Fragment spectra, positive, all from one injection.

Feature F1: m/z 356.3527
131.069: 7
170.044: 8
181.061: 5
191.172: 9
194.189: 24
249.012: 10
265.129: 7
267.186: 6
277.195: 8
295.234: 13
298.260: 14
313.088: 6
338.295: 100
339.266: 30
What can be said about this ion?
Ion formula probably C22H46NO2+. Some main peaks are unassigned, so the spectrum may be mixed. Retention 229 s.

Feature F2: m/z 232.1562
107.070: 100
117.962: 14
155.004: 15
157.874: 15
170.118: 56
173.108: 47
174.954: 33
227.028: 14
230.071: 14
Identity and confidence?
Fragments with one fitting formula: 170.118 C9H16NO2+, 107.070 C4H11O3+. No formula scored well. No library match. Retention 172 s.

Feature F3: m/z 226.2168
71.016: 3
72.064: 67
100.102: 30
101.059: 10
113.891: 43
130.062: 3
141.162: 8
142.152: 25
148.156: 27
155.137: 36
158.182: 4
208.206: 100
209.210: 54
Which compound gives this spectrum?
Ion formula probably C14H28NO+. Some main peaks are unassigned, so the spectrum may be mixed. Retention 227 s.

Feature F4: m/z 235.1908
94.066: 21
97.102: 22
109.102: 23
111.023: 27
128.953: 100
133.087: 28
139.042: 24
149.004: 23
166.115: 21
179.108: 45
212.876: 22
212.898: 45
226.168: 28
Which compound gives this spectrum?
Ion formula probably C12H27O4+. This scan alone may not settle the call. Retention 228 s.

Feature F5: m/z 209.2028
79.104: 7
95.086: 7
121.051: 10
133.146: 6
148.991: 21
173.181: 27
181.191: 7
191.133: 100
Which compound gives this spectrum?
Mass differences fit 2 H2O to 173.181. Fragments with one fitting formula: 95.086 C7H11+. No formula scored well. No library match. Retention 243 s.

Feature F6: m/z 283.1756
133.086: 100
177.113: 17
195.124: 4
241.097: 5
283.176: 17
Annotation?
Likely Hexaethylene glycol, OCCOCCOCCOCCOCCOCCO (C12H26O7, [M+H]+). Likely class: Organooxygen compounds. This scan alone may not settle the call. Confidence 0.81. Retention 143 s.
Peak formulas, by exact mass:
- 283.176 C12H27O7+ precursor
- 177.113 C8H17O4+ (*CCOCCOCCOCCO)
- 133.086 C6H13O3+ (*CCOCCOCCO)
Ranked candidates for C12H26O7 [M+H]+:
- Hexaethylene glycol, OCCOCCOCCOCCOCCOCCO (0.81)
- not listed (0.19)

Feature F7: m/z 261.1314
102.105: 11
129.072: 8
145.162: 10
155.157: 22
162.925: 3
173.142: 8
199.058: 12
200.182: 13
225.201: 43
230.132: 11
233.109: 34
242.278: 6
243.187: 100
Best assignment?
Ion formula probably C10H22NaO6+. This scan alone may not settle the call. Some main peaks are unassigned, so the spectrum may be mixed. Retention 148 s.

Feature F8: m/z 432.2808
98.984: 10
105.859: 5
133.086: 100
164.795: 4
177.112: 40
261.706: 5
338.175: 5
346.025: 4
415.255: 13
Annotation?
Likely Nonaethylene glycol, OCCOCCOCCOCCOCCOCCOCCOCCOCCO (C18H38O10, [M+NH4]+). Likely class: Organooxygen compounds. Confidence 0.89. Retention 135 s.
Peak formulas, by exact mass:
- 415.255 C18H39O10+ (NH3 lost)
- 177.112 C8H17O4+ (*CCOCCOCCOCCO)
- 133.086 C6H13O3+ (*CCOCCOCCO)
Ranked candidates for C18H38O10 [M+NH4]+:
- Nonaethylene glycol, OCCOCCOCCOCCOCCOCCOCCOCCOCCO (0.89)
- not listed (0.11)

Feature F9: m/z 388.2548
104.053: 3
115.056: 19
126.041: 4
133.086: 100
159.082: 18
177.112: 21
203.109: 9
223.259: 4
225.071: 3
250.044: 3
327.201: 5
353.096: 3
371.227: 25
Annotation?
Likely Octaethylene glycol, OCCOCCOCCOCCOCCOCCOCCOCCO (C16H34O9, [M+NH4]+). This scan alone may not settle the call. Confidence 0.72. Retention 146 s.
Peak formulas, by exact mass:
- 371.227 C16H35O9+ (NH3 lost)
- 327.201 C14H31O8+ (*OCCOCCOCCOCCOCCOCCOCCO)
- 177.112 C8H17O4+ (*CCOCCOCCOCCO)
- 133.086 C6H13O3+ (*CCOCCOCCO)
Ranked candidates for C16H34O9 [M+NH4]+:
- Octaethylene glycol, OCCOCCOCCOCCOCCOCCOCCOCCO (0.72)
- not listed (0.28)

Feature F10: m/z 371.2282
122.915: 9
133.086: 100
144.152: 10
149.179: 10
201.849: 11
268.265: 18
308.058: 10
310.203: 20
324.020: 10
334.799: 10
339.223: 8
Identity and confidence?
The ion is C16H35O9+. This scan alone may not settle the call. Confidence 0.92. Retention 144 s.
Peak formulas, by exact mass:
- 133.086 C6H13O3+

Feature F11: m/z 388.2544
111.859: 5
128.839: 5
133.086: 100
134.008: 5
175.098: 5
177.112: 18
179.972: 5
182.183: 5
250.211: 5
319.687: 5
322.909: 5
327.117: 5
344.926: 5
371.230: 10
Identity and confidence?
Ion formula probably C16H38NO9+. This ion alone may not settle the call. Confidence 0.73. Retention 137 s.
Peak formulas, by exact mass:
- 177.112 C8H17O4+
- 134.008 C3H4NO5+
- 133.086 C6H13O3+

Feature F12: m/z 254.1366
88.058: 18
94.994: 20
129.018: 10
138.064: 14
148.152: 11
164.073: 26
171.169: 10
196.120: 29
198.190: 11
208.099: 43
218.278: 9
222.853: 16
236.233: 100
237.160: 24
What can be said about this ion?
Ion formula probably C11H21NNaO4+. This ion alone may not settle the call. Some main peaks are unassigned, so the spectrum may be mixed. Retention 183 s.

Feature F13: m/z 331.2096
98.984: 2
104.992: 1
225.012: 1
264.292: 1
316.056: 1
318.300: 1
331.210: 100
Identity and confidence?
Ion formula probably C15H32NaO6+. This ion alone may not settle the call. Retention 178 s.

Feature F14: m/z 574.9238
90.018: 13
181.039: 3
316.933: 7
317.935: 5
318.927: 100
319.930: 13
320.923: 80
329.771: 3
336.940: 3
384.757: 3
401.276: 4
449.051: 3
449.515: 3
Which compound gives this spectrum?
Likely inorganic or metal-containing ion. Confidence 0.65. Retention 210 s.

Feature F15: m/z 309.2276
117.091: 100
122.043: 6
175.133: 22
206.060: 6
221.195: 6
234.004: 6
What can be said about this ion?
Tentatively PPG (5), CC(O)COC(C)COC(C)COC(C)COC(C)CO (C15H32O6, [M+H]+). Likely class: Organooxygen compounds. Confidence 0.57. Retention 177 s.
Peak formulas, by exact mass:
- 175.133 C9H19O3+
- 117.091 C6H13O2+
Ranked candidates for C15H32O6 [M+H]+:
- PPG (5), CC(O)COC(C)COC(C)COC(C)COC(C)CO (0.57)
- CC(O)COC(C)COCC(C)OCC(C)OCC(C)O (0.06)
- CC(O)COCC(C)OC(C)COCC(C)OC(C)CO (0.06)
- not listed (0.31)

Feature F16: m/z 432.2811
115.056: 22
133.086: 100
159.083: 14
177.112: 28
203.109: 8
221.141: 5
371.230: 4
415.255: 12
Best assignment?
Likely Nonaethylene glycol, OCCOCCOCCOCCOCCOCCOCCOCCOCCO (C18H38O10, [M+NH4]+). Likely class: Organooxygen compounds. Confidence 0.79. Retention 146 s.
Peak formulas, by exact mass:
- 415.255 C18H39O10+ (NH3 lost)
- 177.112 C8H17O4+ (*CCOCCOCCOCCO)
- 133.086 C6H13O3+ (*CCOCCOCCO)
Ranked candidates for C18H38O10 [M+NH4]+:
- Nonaethylene glycol, OCCOCCOCCOCCOCCOCCOCCOCCOCCO (0.79)
- not listed (0.21)

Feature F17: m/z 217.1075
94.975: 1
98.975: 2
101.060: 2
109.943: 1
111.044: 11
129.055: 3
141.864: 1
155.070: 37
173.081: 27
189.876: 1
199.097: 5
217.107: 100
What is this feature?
Ion formula probably C10H17O5+. This spectrum alone may not be enough to confirm it. Confidence 0.67. Retention 192 s.
Peak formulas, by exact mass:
- 217.107 C10H17O5+ precursor
- 199.097 C10H15O4+ (H2O lost)
- 173.081 C8H13O4+ (C2H4O lost)
- 155.070 C8H11O3+ (C2H6O2 lost)
- 129.055 C6H9O3+ (C4H8O2 lost)
- 111.044 C6H7O2+
- 101.060 C5H9O2+
Ranked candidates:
- bis(2-hydroxyethyl) hexanedioate, O=C(CCCCC(=O)OCCO)OCCO as [M+H-H2O]+ (0.09)
- Lactone G (AA-DEG), O=C1CCCCC(=O)OCCOCCO1 as [M+H]+ (0.09)
- 6-[2-(2-hydroxyethoxy)ethoxy]-6-oxohexanoic acid, O=C(O)CCCCC(=O)OCCOCCO as [M+H-H2O]+ (0.06)
- not listed (0.76)

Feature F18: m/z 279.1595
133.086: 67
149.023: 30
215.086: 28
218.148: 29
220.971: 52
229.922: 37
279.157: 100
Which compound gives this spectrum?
C16H23O4+; most likely C16H22O4 as [M+H]+. No structure assigned. Retention 232 s.

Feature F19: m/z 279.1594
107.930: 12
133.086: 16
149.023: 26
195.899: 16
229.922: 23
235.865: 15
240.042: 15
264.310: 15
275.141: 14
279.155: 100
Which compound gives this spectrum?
C16H23O4+; most likely C16H22O4 as [M+H]+. No structure assigned. Retention 199 s.

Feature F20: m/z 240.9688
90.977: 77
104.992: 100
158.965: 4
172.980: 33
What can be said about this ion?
Likely salt cluster ion: C4H5O6Na4+. Confidence 0.97. Retention 165 s.

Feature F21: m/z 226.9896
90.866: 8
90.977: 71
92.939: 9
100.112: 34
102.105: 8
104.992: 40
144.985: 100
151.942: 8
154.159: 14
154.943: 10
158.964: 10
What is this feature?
Likely inorganic or metal-containing ion. Confidence 0.80. Retention 163 s.

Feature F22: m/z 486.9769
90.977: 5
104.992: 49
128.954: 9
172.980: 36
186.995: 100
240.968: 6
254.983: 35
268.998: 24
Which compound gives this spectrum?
Likely salt cluster ion: C10H12O10F3Na6+. Confidence 0.77. Retention 162 s.

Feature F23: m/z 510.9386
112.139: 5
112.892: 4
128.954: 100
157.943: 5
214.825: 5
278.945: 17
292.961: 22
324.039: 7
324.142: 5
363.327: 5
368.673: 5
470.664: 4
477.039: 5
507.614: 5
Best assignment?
Likely inorganic or metal-containing ion. Confidence 0.65. Retention 168 s.

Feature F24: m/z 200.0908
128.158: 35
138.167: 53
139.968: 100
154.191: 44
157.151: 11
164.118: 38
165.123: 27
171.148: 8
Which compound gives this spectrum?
Fragments with one fitting formula: 165.123 C6H17N2O3+. No formula scored well. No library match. Retention 159 s.

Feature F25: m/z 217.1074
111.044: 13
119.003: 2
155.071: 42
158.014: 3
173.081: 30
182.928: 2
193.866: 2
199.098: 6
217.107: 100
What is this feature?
Ion formula probably C10H17O5+. This spectrum alone may not be enough to confirm it. Confidence 0.66. Retention 224 s.
Peak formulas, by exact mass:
- 217.107 C10H17O5+ precursor
- 199.098 C10H15O4+ (H2O lost)
- 173.081 C8H13O4+ (C2H4O lost)
- 155.071 C8H11O3+ (C2H6O2 lost)
- 111.044 C6H7O2+
Ranked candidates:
- bis(2-hydroxyethyl) hexanedioate, O=C(CCCCC(=O)OCCO)OCCO as [M+H-H2O]+ (0.09)
- Lactone G (AA-DEG), O=C1CCCCC(=O)OCCOCCO1 as [M+H]+ (0.09)
- 6-[2-(2-hydroxyethoxy)ethoxy]-6-oxohexanoic acid, O=C(O)CCCCC(=O)OCCOCCO as [M+H-H2O]+ (0.06)
- not listed (0.76)

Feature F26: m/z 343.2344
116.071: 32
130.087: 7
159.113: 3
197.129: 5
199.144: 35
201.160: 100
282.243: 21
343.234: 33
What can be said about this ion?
Candidate ion formulas, none certain: C16H31N4O4+ (score 0.73, explains 94%). The first would be C16H30N4O4 as [M+H]+. Assuming C16H31N4O4+: fragment formulas: 201.160 C10H21N2O2+, 199.144 C10H19N2O2+, 197.129 C10H17N2O2+, 130.087 C6H12NO2+, 116.071 C5H10NO2+. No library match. Retention 175 s.

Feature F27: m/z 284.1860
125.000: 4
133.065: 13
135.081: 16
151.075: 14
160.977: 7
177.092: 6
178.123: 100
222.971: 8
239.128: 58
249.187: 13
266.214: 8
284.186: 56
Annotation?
Mass differences fit C2H7N to 239.128. Candidate ion formulas, none certain: C15H26NO4+ (score 0.60, explains 58%). Assuming C15H26NO4+: fragments: 239.128 C13H19O4+, 178.123 C11H16NO+, 151.075 C9H11O2+, 135.081 C9H11O+, 133.065 C9H9O+. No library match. Retention 184 s.

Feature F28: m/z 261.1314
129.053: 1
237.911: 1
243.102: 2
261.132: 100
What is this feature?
Ion formula probably C10H22NaO6+. This ion alone may not settle the call. Retention 147 s.

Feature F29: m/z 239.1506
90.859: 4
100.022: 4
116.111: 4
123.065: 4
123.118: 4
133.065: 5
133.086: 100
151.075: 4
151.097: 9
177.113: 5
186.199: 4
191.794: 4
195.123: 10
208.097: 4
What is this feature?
Fragments with one fitting formula: 151.097 C6H15O4+, 133.086 C6H13O3+. Often a marker: 133.086 (polyethylene glycol unit); isomers are possible. No formula scored well. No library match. Retention 139 s.

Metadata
Organism or sample type: Homo sapiens
MS platform: LTQ Orbitrap Velos
Preparation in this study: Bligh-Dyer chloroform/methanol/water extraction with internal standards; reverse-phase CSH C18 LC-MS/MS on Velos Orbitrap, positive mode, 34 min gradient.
Treatment: viral protein NSP8 plasmid
Time: 48 h
Strain: HEK293T
Material: cells
Study: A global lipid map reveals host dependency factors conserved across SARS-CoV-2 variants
